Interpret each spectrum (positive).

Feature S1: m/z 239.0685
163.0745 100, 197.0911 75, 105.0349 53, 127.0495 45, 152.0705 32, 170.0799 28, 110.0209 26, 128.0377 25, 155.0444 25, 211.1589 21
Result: No formula scored well. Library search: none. Retention time: 1.0 min.

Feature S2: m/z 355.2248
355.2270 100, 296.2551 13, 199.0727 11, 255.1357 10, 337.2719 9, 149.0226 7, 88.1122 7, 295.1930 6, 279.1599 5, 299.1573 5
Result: Small ions: 88.1122 C5H14N+. No formula scored well. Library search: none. Retention time: 1.1 min.

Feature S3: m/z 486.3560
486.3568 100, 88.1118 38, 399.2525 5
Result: Small ions: 88.1118 C5H14N+. Tentative formulas, best first: C30H48NO4+ (56% of fragment height). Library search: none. Retention time: 1.2 min.

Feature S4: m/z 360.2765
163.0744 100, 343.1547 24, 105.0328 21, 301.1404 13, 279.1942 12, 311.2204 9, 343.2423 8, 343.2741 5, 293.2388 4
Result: Tentative formulas, best first: C19H38NO5+ (52% of fragment height). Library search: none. Retention time: 1.3 min.

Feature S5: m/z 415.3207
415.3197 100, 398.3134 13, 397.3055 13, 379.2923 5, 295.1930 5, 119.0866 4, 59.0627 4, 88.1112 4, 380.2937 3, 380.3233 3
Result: Ion formula probably C27H43O3+. This ion alone may not settle the call. Retention time: 1.3 min.

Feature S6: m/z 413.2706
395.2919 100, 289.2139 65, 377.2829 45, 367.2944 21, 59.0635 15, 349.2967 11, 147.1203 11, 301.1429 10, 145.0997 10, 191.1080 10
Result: No formula scored well. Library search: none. Retention time: 1.5 min.

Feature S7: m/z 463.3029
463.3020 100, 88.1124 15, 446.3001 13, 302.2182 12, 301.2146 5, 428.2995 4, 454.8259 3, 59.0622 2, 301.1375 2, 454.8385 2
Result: The ion is C25H44NaO6+. This ion alone may not settle the call. Retention time: 1.5 min.

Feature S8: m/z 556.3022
415.2838 100 [C26H39O4+], 556.3019 72 [precursor], 371.2274 14, 498.3491 12, 539.4111 4
Result: Ion formula probably C28H47NO8P+. (p = 0.75). Retention time: 1.5 min.

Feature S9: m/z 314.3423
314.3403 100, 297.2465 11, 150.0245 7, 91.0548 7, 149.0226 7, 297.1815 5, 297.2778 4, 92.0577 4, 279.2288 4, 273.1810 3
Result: Small ions: 91.0548 C7H7+. No formula scored well. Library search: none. Retention time: 1.5 min.

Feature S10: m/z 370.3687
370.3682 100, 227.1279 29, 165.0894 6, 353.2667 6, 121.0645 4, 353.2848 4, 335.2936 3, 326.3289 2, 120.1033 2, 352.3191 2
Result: Ion formula probably C23H48NO2+. Retention time: 1.5 min.

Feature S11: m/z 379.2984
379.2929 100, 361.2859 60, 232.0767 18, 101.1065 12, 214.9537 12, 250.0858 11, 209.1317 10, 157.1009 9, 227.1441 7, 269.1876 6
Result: Mass differences fit H2O to 361.2859. Tentative formulas, best first: C27H39O+ (48% of fragment height). Assuming C27H39O+: fragments: 361.2859 C27H37+, 227.1441 C16H19O+, 209.1317 C16H17+, 157.1009 C12H13+. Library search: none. Retention time: 1.5 min.

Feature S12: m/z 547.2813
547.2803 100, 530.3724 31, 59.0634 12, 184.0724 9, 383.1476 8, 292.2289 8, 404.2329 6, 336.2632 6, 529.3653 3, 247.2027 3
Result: No formula scored well. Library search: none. Retention time: 1.5 min.

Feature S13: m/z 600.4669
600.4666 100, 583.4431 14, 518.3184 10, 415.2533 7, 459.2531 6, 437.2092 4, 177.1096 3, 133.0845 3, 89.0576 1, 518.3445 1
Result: Ion formula probably C30H66NO10+. This spectrum alone may not be enough to confirm it. Retention time: 1.5 min.

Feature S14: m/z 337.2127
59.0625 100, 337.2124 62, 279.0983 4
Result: The ion is C18H29N2O4+. This ion alone may not settle the call. Some main peaks are unassigned, so the spectrum may be mixed. Retention time: 1.5 min.

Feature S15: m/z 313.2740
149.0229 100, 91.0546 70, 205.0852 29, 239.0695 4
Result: The ion is C19H37O3+. May be an in-source fragment. Retention time: 1.6 min.

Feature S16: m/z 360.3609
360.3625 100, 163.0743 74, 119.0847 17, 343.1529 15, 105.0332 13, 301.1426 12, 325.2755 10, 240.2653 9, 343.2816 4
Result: The ion is C25H46N+. This scan alone may not settle the call. Retention time: 1.6 min.

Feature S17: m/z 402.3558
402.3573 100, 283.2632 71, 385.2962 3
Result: Tentative formulas, best first: C23H48NO4+ (47% of fragment height). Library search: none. Retention time: 1.6 min.

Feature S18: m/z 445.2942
301.2147 100 [C20H29O2+], 445.2951 50 [precursor], 319.2259 21 [C20H31O3+], 149.1322 8 [C11H17+], 205.1939 5 [C15H25+]
Result: Ion formula probably C27H41O5+. (p = 0.57). Retention time: 1.7 min.

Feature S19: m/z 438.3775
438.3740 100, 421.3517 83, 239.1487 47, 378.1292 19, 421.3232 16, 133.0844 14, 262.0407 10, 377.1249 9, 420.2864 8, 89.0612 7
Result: Mass differences fit NH3 to 421.3517. No formula scored well. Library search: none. Retention time: 1.7 min.

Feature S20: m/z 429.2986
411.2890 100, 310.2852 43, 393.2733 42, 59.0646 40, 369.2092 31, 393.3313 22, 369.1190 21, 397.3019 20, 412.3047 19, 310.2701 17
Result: Ion formula probably C27H41O4+. Retention time: 1.8 min.

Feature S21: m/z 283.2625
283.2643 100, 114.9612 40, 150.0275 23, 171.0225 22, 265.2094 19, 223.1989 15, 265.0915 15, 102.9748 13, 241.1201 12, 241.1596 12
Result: Ion formula probably C18H35O2+. Retention time: 1.8 min.

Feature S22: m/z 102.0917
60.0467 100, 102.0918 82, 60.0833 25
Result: Ion formula probably C5H12NO+. Retention time: 1.8 min.

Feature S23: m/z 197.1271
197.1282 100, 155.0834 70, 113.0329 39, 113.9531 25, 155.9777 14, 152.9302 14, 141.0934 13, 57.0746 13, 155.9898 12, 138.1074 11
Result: Ion formula probably C10H17N2O2+. This spectrum alone may not be enough to confirm it. Retention time: 1.8 min.

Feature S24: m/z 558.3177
417.2989 100 [C26H41O4+], 558.3201 74 [precursor]
Result: Ion formula probably C28H49NO8P+. Likely class: Glycerophospholipids. (p = 0.72). Retention time: 1.9 min.

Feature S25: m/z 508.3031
367.2852 100 [C22H39O4+], 508.3039 63 [precursor], 491.2929 9
Result: Ion formula probably C24H47NO8P+. (p = 0.80). Retention time: 1.9 min.

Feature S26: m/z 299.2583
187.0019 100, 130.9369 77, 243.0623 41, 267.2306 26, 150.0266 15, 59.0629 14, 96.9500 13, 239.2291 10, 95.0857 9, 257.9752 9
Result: Ion formula probably C18H35O3+. Retention time: 1.9 min.

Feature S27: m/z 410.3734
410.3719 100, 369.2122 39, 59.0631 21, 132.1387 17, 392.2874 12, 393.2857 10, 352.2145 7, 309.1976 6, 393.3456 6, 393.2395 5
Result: Mass differences fit NH3 to 393.3456. Small ions: 132.1387 C7H18NO+. No formula scored well. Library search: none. Retention time: 2.0 min.

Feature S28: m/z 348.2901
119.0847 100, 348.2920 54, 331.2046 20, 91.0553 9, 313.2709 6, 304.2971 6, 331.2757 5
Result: Small ions: 119.0847 C9H11+. Tentative formulas, best first: C22H38NO2+ (37% of fragment height). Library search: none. Retention time: 2.0 min.

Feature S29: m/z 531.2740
531.2739 100 [precursor], 119.0851 22 [C9H11+], 472.2852 10, 397.2012 7 [C24H29O5+], 133.0647 6 [C9H9O+], 471.2837 5, 307.1205 3, 411.1783 3 [C24H27O6+], 59.0626 3, 301.1474 2
Result: Ion formula probably C33H39O6+. This ion alone may not settle the call. (p = 0.83). Retention time: 2.1 min.

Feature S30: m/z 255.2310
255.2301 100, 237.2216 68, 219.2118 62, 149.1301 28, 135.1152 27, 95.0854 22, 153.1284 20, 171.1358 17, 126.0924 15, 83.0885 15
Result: The ion is C16H31O2+. This scan alone may not settle the call. Retention time: 2.1 min.

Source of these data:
Source: Mus musculus
Study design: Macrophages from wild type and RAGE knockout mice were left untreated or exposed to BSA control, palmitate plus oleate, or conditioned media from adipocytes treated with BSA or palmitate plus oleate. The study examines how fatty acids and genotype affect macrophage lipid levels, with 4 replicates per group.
Sample metadata: treatment: BSA (control); genotype: RAGE knockout; method: QTOF positive mode; material: macrophages
Dataset: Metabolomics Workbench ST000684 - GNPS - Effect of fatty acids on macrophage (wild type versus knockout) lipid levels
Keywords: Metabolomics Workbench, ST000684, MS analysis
